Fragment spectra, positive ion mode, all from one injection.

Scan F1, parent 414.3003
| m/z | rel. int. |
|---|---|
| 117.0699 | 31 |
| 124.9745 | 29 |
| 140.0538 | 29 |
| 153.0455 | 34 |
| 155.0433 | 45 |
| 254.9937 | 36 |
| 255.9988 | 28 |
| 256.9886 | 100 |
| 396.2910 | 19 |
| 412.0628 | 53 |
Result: Tentative composition C26H40NO3+. Some main peaks are unassigned, so the spectrum may be mixed. RT = 6.2 min

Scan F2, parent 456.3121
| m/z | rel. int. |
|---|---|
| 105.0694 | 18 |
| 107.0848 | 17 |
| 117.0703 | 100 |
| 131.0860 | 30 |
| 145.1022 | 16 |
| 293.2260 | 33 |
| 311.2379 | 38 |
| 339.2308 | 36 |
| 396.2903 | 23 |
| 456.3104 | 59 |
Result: Tentative composition C28H42NO4+. Estimated probability 0.60. RT = 6.3 min.
Annotated peaks: 456.3104 = C28H42NO4+ precursor; 396.2903 = C26H38NO2+; 339.2308 = C23H31O2+; 311.2379 = C22H31O+; 293.2260 = C22H29+; 131.0860 = C10H11+; 117.0703 = C9H9+; 107.0848 = C8H11+; 105.0694 = C8H9+

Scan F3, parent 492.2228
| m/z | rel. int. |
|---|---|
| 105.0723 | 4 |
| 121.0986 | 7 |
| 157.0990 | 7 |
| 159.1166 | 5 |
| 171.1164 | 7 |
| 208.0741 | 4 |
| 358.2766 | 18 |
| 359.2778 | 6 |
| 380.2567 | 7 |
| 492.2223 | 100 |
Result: Fragments with one fitting formula: 171.1164 C13H15+, 159.1166 C12H15+. Formula: undetermined. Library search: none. RT = 6.3 min

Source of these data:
Source: Cyanobacteria
MS platform: maXis
Dataset: Cyanobacteria Plate 32 33 34
Accession: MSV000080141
